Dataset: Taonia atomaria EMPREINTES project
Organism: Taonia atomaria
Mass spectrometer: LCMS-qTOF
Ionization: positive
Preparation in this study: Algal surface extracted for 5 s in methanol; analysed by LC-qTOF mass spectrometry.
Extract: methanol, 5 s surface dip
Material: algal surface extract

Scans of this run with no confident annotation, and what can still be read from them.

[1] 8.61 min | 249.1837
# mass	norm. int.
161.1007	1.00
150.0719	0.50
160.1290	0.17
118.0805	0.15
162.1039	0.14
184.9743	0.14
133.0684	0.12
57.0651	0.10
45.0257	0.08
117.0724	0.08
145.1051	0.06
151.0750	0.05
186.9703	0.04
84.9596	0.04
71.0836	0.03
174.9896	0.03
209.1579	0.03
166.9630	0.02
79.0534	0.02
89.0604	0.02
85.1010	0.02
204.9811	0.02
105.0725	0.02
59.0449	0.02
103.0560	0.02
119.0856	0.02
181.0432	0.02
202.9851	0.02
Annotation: Best ion formula, uncertain: C16H25O2+. A better scan would help confirm this. Much of the strong signal is not assigned to this ion.

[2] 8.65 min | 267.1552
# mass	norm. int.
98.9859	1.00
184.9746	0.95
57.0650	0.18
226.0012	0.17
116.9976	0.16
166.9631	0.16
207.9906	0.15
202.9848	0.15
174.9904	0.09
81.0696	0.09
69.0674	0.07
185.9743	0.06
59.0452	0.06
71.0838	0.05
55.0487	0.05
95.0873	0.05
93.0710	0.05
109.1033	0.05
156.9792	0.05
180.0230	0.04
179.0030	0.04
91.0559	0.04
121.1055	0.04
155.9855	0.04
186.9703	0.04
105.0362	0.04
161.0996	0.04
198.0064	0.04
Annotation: Ion formula C13H24NaO4+; adduct and structure open. Another ion of the same compound would help confirm this. Much of the strong signal is not assigned to this ion.

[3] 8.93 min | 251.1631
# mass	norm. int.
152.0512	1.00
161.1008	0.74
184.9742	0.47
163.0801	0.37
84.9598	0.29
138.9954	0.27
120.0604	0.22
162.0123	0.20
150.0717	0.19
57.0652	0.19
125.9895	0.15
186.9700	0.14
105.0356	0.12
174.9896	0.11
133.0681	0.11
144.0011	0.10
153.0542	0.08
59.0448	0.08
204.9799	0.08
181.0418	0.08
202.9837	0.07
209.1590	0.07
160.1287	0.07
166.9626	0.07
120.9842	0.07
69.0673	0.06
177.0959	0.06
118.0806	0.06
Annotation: Best ion formula, uncertain: C15H23O3+. This spectrum alone may not be enough to confirm it. Much of the strong signal is not assigned to this ion.

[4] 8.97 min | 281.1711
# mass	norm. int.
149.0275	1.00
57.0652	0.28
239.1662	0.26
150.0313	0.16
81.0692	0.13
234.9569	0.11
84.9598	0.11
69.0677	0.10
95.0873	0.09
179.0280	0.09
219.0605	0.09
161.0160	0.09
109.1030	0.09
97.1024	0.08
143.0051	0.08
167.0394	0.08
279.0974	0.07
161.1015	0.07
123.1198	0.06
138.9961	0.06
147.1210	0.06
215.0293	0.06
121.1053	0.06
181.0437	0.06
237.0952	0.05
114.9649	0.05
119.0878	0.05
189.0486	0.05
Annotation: Best ion formula, uncertain: C14H26NaO4+. Another ion of the same compound would help confirm this. Much of the strong signal is not assigned to this ion.

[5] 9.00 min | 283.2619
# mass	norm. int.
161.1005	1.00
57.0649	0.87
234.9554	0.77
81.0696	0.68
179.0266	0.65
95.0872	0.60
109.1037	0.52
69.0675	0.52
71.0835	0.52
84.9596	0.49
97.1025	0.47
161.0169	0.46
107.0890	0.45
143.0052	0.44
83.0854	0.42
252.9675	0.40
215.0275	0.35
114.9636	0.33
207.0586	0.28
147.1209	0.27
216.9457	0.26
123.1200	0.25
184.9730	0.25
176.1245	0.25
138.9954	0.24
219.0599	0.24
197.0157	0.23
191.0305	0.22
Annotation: Ion formula C18H35O2+; adduct and structure open. Much of the strong signal is not assigned to this ion.

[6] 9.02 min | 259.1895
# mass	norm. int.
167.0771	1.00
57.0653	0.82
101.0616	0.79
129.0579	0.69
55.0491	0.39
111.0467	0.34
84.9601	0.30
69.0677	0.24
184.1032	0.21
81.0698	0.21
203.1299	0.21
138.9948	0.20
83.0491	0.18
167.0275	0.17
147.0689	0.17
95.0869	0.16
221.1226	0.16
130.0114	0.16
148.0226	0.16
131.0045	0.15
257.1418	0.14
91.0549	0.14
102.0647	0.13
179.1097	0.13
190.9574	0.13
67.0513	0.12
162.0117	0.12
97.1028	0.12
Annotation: Best ion formula, uncertain: C14H27O4+. A better scan would help confirm this. Much of the strong signal is not assigned to this ion.

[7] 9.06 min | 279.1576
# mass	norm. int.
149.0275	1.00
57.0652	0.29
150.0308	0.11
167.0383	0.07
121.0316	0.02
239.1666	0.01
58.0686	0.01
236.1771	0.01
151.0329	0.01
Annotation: Ion formula C16H23O4+; adduct and structure open. A better scan would help confirm this. Much of the strong signal is not assigned to this ion.

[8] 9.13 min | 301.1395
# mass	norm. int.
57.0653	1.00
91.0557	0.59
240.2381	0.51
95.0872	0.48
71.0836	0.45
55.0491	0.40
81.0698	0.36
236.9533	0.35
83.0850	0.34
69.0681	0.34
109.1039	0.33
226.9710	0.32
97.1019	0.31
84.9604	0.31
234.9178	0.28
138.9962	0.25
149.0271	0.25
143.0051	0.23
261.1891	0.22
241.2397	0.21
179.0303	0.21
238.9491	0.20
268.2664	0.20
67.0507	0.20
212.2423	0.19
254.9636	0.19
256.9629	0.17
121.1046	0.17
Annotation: Best ion formula, uncertain: C16H22NaO4+. A better scan would help confirm this. Much of the strong signal is not assigned to this ion.

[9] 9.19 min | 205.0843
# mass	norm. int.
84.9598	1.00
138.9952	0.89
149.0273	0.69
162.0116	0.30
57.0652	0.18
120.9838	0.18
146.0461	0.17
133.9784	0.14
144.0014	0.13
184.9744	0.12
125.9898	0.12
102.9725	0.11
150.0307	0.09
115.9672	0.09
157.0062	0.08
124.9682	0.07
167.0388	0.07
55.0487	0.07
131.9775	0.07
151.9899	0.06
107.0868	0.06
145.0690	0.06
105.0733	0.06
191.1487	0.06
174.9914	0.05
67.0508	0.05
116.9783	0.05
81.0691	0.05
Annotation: Best ion formula, uncertain: C12H13O3+. A better scan would help confirm this. Much of the strong signal is not assigned to this ion.

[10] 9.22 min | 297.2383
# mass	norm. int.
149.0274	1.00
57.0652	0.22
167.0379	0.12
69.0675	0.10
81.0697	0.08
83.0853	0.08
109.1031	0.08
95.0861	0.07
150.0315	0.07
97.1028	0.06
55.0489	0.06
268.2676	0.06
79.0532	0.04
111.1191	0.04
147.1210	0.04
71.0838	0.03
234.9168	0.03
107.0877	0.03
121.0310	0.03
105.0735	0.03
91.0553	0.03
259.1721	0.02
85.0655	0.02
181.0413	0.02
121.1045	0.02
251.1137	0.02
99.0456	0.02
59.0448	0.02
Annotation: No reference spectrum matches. No confident formula.

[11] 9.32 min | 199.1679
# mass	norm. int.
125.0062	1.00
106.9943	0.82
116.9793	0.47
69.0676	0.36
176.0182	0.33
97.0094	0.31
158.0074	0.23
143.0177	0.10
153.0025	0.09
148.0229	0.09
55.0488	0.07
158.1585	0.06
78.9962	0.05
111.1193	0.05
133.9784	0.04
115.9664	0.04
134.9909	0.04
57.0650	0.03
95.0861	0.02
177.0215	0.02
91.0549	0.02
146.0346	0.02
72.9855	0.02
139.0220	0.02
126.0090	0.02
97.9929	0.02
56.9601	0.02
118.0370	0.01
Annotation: C12H23O2+; most likely C12H22O2 as [M+H]+. No structure assigned. Much of the strong signal is not assigned to this ion.

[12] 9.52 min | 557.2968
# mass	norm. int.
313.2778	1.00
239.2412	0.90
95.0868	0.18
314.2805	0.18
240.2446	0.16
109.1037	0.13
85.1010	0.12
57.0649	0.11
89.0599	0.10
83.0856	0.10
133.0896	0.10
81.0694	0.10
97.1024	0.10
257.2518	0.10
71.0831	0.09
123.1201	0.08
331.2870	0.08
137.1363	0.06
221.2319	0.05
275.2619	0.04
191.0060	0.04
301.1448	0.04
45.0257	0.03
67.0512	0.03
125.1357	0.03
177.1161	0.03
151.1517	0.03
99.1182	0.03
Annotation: Ion formula C25H49O11S+; adduct and structure open. A better scan would help confirm this.

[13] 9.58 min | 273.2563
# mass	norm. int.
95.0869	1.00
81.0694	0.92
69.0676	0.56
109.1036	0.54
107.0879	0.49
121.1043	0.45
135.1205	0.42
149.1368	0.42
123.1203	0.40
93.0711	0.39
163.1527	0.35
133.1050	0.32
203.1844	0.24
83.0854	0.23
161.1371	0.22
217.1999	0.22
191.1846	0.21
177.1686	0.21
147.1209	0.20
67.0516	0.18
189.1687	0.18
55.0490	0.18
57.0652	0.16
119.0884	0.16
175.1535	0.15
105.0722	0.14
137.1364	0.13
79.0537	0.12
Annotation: Best ion formula, uncertain: C20H33+. A better scan would help confirm this. Much of the strong signal is not assigned to this ion.

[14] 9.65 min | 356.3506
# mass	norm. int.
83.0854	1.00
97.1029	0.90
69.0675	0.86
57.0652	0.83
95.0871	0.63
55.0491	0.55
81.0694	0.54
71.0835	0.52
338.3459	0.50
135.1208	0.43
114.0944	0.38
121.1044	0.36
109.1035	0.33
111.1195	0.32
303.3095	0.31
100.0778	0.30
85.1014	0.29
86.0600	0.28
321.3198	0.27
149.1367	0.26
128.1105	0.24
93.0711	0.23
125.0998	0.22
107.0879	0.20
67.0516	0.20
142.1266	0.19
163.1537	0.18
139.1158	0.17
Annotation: Ion formula C22H46NO2+; adduct and structure open. A better scan would help confirm this. Much of the strong signal is not assigned to this ion.

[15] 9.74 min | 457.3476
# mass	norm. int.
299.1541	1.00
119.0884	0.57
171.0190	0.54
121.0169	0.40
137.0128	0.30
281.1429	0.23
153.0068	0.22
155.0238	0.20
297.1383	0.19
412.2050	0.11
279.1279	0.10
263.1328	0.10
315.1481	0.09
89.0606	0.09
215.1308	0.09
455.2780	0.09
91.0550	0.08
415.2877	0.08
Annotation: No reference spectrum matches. No confident formula.
